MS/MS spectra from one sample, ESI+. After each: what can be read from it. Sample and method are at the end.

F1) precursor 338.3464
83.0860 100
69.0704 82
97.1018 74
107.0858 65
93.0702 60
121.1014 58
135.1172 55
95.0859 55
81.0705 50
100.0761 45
Likely formula C22H43NO ([M+H]+, ion C22H44NO+). Class: Fatty Acyls. Retention time: 9.2 min.
Annotated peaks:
  m/z 135.1172 C10H15+
  m/z 121.1014 C9H13+
  m/z 107.0858 C8H11+
  m/z 100.0761 C5H10NO+
  m/z 97.1018 C7H13+
  m/z 95.0859 C7H11+
  m/z 93.0702 C7H9+
  m/z 83.0860 C6H11+
  m/z 81.0705 C6H9+
  m/z 69.0704 C5H9+

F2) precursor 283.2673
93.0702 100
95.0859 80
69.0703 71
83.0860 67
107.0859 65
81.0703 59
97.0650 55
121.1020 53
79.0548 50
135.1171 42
Likely the lipid FA 18:1 (C18H34O2, [M+H]+). This scan alone may not settle the call. Retention time: 7.1 min.
Annotated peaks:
  m/z 135.1171 C10H15+ loss of C8H20O2
  m/z 121.1020 C9H13+ loss of C9H22O2
  m/z 107.0859 C8H11+ loss of C10H24O2
  m/z 97.0650 C6H9O+ loss of C12H26O
  m/z 95.0859 C7H11+ loss of C11H24O2
  m/z 93.0702 C7H9+ loss of C11H26O2
  m/z 83.0860 C6H11+
  m/z 81.0703 C6H9+
  m/z 79.0548 C6H7+
  m/z 69.0703 C5H9+

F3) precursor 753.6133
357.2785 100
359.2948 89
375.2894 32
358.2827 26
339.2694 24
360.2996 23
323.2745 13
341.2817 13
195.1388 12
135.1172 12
Ion formula probably C48H81O6+. Class: Steroids and steroid derivatives. Retention time: 7.0 min.
Annotated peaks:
  m/z 375.2894 C24H39O3+
  m/z 359.2948 C24H39O2+
  m/z 357.2785 C24H37O2+
  m/z 341.2817 C24H37O+
  m/z 339.2694 C24H35O+
  m/z 323.2745 C24H35+
  m/z 195.1388 C12H19O2+
  m/z 135.1172 C10H15+

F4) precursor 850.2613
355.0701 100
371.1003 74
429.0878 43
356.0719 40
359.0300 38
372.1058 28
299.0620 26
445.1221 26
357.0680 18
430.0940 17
Likely siloxane background ion. Retention time: 10.4 min.

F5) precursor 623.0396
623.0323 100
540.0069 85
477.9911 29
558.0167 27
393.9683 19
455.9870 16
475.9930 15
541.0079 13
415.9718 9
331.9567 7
Likely inorganic or metal-containing ion. This scan alone may not settle the call. Retention time: 10.1 min.

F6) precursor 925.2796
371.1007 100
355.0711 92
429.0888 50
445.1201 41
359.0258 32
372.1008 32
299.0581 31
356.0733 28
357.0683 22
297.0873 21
Likely siloxane background ion. Retention time: 10.9 min.

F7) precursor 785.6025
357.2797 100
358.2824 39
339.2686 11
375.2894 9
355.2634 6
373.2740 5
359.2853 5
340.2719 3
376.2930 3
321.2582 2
Ion formula probably C48H81O8+. This scan alone may not settle the call. Retention time: 6.0 min.
Annotated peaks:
  m/z 375.2894 C24H39O3+
  m/z 373.2740 C24H37O3+
  m/z 357.2797 C24H37O2+
  m/z 355.2634 C24H35O2+
  m/z 339.2686 C24H35O+
Ranked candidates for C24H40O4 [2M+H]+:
  Deoxycholic acid, CC(CCC(=O)O)C1CCC2C3CCC4CC(O)CCC4(C)C3CC(O)C12C (0.30)
  ChenoDeoxyCholic acid, CC(CCC(=O)O)C1CCC2C3C(O)CC4CC(O)CCC4(C)C3CCC12C (0.09)
  Hyodeoxycholic acid, CC(CCC(=O)O)C1CCC2C3CC(O)C4CC(O)CCC4(C)C3CCC12C (0.04)
  CC(CCC(=O)O)C1CCC2C3CCC4CC(O)CCC4(C)C3C(O)CC12C (0.03)
  none of these (0.54)

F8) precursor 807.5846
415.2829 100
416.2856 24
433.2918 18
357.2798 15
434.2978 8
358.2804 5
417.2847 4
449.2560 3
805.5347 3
Ion formula probably C48H80NaO8+. This scan alone may not settle the call. Retention time: 5.9 min.
Annotated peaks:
  m/z 357.2798 C24H37O2+

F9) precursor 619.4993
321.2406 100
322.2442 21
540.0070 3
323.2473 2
Ion formula probably C36H68NaO6+. This scan alone may not settle the call. Retention time: 7.3 min.

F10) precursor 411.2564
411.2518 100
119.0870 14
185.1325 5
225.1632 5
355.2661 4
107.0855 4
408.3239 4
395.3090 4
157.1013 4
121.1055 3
Likely formula C24H36O4 ([M+Na]+, ion C24H36NaO4+). Class: Steroids and steroid derivatives. This scan alone may not settle the call. Retention time: 5.8 min.
Annotated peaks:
  m/z 411.2518 C24H36NaO4+ (precursor)
  m/z 225.1632 C17H21+ loss of C7H15NaO4
  m/z 185.1325 C14H17+
  m/z 157.1013 C12H13+
  m/z 107.0855 C8H11+
Ranked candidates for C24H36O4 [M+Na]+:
  3,12-Diketocholanic acid, CC(CCC(=O)O)C1CCC2C3CCC4CC(=O)CCC4(C)C3CC(=O)C12C (0.43)
  CC(C=CC(=O)O)C1CCC2C3C(=O)CC4CC(O)CCC4(C)C3CCC12C (0.05)
  none of these (0.52)

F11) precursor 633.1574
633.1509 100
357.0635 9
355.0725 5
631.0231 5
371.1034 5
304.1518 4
Likely siloxane background ion. This scan alone may not settle the call. Retention time: 9.0 min.

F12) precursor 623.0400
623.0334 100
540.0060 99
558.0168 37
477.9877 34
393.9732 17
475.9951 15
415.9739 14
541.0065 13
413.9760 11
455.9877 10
Likely inorganic or metal-containing ion. This scan alone may not settle the call. Retention time: 8.5 min.

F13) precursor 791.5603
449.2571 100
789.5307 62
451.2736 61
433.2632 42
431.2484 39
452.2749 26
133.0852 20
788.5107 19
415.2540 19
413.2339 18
Ion formula probably C48H80KO6+. This ion alone may not settle the call. Much of the strong signal is not assigned to this ion. Retention time: 7.0 min.

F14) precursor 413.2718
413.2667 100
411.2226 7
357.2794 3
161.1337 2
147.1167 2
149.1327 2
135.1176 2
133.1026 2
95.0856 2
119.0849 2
Ion formula C24H38NaO4+; adduct and structure open. Class: Steroids and steroid derivatives. Retention time: 5.6 min.
Annotated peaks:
  m/z 413.2667 C24H38NaO4+ (precursor)
  m/z 149.1327 C11H17+
  m/z 147.1167 C11H15+
  m/z 135.1176 C10H15+
  m/z 119.0849 C9H11+
  m/z 95.0856 C7H11+

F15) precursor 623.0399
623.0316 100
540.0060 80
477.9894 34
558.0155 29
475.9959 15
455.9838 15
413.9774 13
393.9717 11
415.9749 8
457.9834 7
Likely inorganic or metal-containing ion. This scan alone may not settle the call. Retention time: 9.5 min.

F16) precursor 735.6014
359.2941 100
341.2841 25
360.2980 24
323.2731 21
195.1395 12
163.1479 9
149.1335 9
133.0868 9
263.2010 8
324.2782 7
Tentatively CC(CCC(=O)OC1CCC2(C)C(CCC3C2CCC2(C)C(C(C)CCC(=O)O)CCC32)C1)C1CCC2C3CCC4CC(O)CCC4(C)C3CCC12C or a related isomer (C48H78O5, [M+H]+). Retention time: 7.0 min.
Annotated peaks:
  m/z 359.2941 C24H39O2+
  m/z 341.2841 C24H37O+
  m/z 323.2731 C24H35+
  m/z 263.2010 C17H27O2+
  m/z 163.1479 C12H19+
  m/z 149.1335 C11H17+
Ranked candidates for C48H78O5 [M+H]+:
  CC(CCC(=O)OC1CCC2(C)C(CCC3C2CCC2(C)C(C(C)CCC(=O)O)CCC32)C1)C1CCC2C3CCC4CC(O)CCC4(C)C3CCC12C (0.25)
  CC(CCC(=O)OC(=O)CCC(C)C1CCC2C3CCC4CC(O)CCC4(C)C3CCC12C)C1CCC2C3CCC4CC(O)CCC4(C)C3CCC12C (0.04)
  none of these (0.71)

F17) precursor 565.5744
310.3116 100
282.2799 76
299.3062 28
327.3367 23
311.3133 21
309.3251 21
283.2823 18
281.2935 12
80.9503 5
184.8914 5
Likely N-[2-(hexadecanoylamino)ethyl]octadecanamide, CCCCCCCCCCCCCCCCCC(=O)NCCNC(=O)CCCCCCCCCCCCCCC or a close isomer (C36H72N2O2, [M+H]+). Class: Fatty Acyls. Retention time: 9.7 min.
Annotated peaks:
  m/z 327.3367 C20H43N2O+
  m/z 310.3116 C20H40NO+
  m/z 309.3251 C20H41N2+
  m/z 299.3062 C18H39N2O+
  m/z 282.2799 C18H36NO+
  m/z 281.2935 C18H37N2+
Ranked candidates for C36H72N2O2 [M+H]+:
  N-[2-(hexadecanoylamino)ethyl]octadecanamide, CCCCCCCCCCCCCCCCCC(=O)NCCNC(=O)CCCCCCCCCCCCCCC (0.73)
  none of these (0.27)

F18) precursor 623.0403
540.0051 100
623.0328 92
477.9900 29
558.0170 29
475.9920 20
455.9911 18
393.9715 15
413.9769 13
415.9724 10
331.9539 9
Likely inorganic or metal-containing ion. This scan alone may not settle the call. Retention time: 8.0 min.

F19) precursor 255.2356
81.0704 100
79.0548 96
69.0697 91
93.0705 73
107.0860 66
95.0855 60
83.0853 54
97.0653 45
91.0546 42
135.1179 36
Ion formula probably C16H31O2+. This scan alone may not settle the call. Retention time: 6.4 min.
Annotated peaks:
  m/z 135.1179 C10H15+ loss of C6H16O2
  m/z 107.0860 C8H11+ loss of C8H20O2
  m/z 97.0653 C6H9O+ loss of C10H22O
  m/z 95.0855 C7H11+ loss of C9H20O2
  m/z 93.0705 C7H9+ loss of C9H22O2
  m/z 91.0546 C7H7+ loss of C9H24O2
  m/z 83.0853 C6H11+ loss of C10H20O2
  m/z 81.0704 C6H9+ loss of C10H22O2
  m/z 79.0548 C6H7+ loss of C10H24O2
  m/z 69.0697 C5H9+ loss of C11H22O2

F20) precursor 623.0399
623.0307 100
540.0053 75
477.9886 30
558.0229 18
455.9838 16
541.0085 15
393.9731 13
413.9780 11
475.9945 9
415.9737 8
Likely inorganic or metal-containing ion. This scan alone may not settle the call. Retention time: 10.6 min.

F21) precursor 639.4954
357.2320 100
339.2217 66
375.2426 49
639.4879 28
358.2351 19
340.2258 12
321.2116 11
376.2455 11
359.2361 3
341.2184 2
Ion formula probably C36H67N2O7+. The call may need more than this one scan. Retention time: 7.1 min.

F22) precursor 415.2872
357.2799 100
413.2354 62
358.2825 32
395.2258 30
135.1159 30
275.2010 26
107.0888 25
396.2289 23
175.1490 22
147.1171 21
Likely ChenoDeoxyCholic acid, CC(CCC(=O)O)C1CCC2C3C(O)CC4CC(O)CCC4(C)C3CCC12C or a close isomer (C24H40O4, [M+Na]+). Class: Steroids and steroid derivatives. This scan alone may not settle the call. Retention time: 6.0 min.
Annotated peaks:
  m/z 357.2799 C24H37O2+ loss of H3NaO2
  m/z 275.2010 C18H27O2+ loss of C6H13NaO2
  m/z 175.1490 C13H19+
  m/z 147.1171 C11H15+
  m/z 135.1159 C10H15+
Ranked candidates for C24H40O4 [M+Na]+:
  Deoxycholic acid, CC(CCC(=O)O)C1CCC2C3CCC4CC(O)CCC4(C)C3CC(O)C12C (0.30)
  ChenoDeoxyCholic acid, CC(CCC(=O)O)C1CCC2C3C(O)CC4CC(O)CCC4(C)C3CCC12C (0.05)
  CC(CCC(=O)O)C1CCC2C3CCC4CC(O)CCC4(C)C3C(O)CC12C (0.04)
  none of these (0.61)

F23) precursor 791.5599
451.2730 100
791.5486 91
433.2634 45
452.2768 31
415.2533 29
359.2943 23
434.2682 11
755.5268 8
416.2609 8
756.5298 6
Ion formula C48H80KO6+; adduct and structure open. This ion alone may not settle the call. Much of the strong signal is not assigned to this ion. Retention time: 6.9 min.

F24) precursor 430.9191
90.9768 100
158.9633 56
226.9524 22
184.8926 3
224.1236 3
Probably not a sample metabolite as such: salt cluster ion, C6H6O12Na7+. Retention time: 12.2 min.

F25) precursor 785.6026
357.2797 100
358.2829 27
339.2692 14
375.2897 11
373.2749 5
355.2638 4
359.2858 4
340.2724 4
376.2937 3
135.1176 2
Ion formula C48H81O8+; adduct and structure open. This scan alone may not settle the call. Retention time: 5.6 min.
Annotated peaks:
  m/z 375.2897 C24H39O3+
  m/z 373.2749 C24H37O3+
  m/z 357.2797 C24H37O2+
  m/z 339.2692 C24H35O+
Ranked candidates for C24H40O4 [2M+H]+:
  Deoxycholic acid, CC(CCC(=O)O)C1CCC2C3CCC4CC(O)CCC4(C)C3CC(O)C12C (0.30)
  ChenoDeoxyCholic acid, CC(CCC(=O)O)C1CCC2C3C(O)CC4CC(O)CCC4(C)C3CCC12C (0.11)
  Hyodeoxycholic acid, CC(CCC(=O)O)C1CCC2C3CC(O)C4CC(O)CCC4(C)C3CCC12C (0.04)
  CC(CCC(=O)O)C1CCC2C3CCC4CC(O)CCC4(C)C3C(O)CC12C (0.03)
  1beta,3alpha-Dihydroxy-5beta-cholan-24-oic Acid, CC(CCC(=O)O)C1CCC2C3CCC4CC(O)CC(O)C4(C)C3CCC12C (0.03)
  none of these (0.49)

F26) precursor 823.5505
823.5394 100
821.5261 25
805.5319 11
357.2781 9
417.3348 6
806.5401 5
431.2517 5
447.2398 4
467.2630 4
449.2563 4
Ion formula probably C48H80KO8+. This ion alone may not settle the call. Retention time: 5.6 min.
Annotated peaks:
  m/z 823.5394 C48H80KO8+ (precursor)
  m/z 805.5319 C48H78KO7+ loss of H2O
  m/z 467.2630 C25H39O8+
  m/z 417.3348 C27H45O3+
  m/z 357.2781 C24H37O2+

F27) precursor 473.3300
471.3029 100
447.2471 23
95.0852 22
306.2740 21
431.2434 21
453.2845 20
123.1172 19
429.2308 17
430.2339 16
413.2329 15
Ion formula probably C27H46NaO5+. This scan alone may not settle the call. Retention time: 6.1 min.

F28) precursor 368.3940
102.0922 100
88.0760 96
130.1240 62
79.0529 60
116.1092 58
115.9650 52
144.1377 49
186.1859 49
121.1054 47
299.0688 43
Likely formula C24H49NO ([M+H]+, ion C24H50NO+). This scan alone may not settle the call. Retention time: 10.4 min.
Annotated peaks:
  m/z 186.1859 C11H24NO+ loss of C13H26
  m/z 144.1377 C8H18NO+
  m/z 102.0922 C5H12NO+
  m/z 88.0760 C4H10NO+
  m/z 79.0529 C6H7+
Ranked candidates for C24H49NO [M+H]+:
  tetracosanamide, CCCCCCCCCCCCCCCCCCCCCCCC(N)=O (0.33)
  4-icosylmorpholine, CCCCCCCCCCCCCCCCCCCCN1CCOCC1 (0.03)
  none of these (0.64)

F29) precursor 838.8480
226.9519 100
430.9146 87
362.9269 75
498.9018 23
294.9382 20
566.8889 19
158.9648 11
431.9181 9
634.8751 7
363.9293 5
Probably not a sample metabolite as such: salt cluster ion, C12H8O20F6Na11+. Retention time: 12.1 min.

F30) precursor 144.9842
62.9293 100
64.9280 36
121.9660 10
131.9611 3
Likely inorganic or metal-containing ion. Retention time: 12.1 min.

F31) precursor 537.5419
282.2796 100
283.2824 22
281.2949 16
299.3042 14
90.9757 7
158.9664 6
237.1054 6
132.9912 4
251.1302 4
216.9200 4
Tentatively N-[2-(hexadecanoylamino)ethyl]hexadecanamide, CCCCCCCCCCCCCCCC(=O)NCCNC(=O)CCCCCCCCCCCCCCC or a related isomer (C34H68N2O2, [M+H]+). Class: Fatty Acyls. Retention time: 11.4 min.
Annotated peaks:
  m/z 299.3042 C18H39N2O+
  m/z 282.2796 C18H36NO+
  m/z 281.2949 C18H37N2+
Ranked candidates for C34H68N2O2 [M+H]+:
  N-[2-(hexadecanoylamino)ethyl]hexadecanamide, CCCCCCCCCCCCCCCC(=O)NCCNC(=O)CCCCCCCCCCCCCCC (0.60)
  none of these (0.40)

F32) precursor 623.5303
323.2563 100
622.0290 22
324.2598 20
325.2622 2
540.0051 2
Ion formula probably C36H72NaO6+. This scan alone may not settle the call. Retention time: 7.2 min.

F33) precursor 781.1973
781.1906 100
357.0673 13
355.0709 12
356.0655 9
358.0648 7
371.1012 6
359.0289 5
Likely siloxane background ion. This scan alone may not settle the call. Retention time: 9.9 min.

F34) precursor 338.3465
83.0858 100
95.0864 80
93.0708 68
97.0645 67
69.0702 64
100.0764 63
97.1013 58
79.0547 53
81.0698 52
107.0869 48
Likely formula C22H43NO ([M+H]+, ion C22H44NO+). Retention time: 9.7 min.
Annotated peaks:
  m/z 100.0764 C5H10NO+
  m/z 97.1013 C7H13+
  m/z 97.0645 C6H9O+
  m/z 95.0864 C7H11+
  m/z 93.0708 C7H9+
  m/z 83.0858 C6H11+
  m/z 81.0698 C6H9+
  m/z 79.0547 C6H7+
  m/z 69.0702 C5H9+

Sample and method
Species: Homo sapiens
Mass spectrometer: maXis
Preparation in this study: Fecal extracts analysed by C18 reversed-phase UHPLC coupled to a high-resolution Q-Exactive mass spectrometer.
Material: feces
Clinical group: Crohn's disease
Data set: IBD Severity Part 2 Human Samples
Keywords: Human, IBD, Fecal, Serum
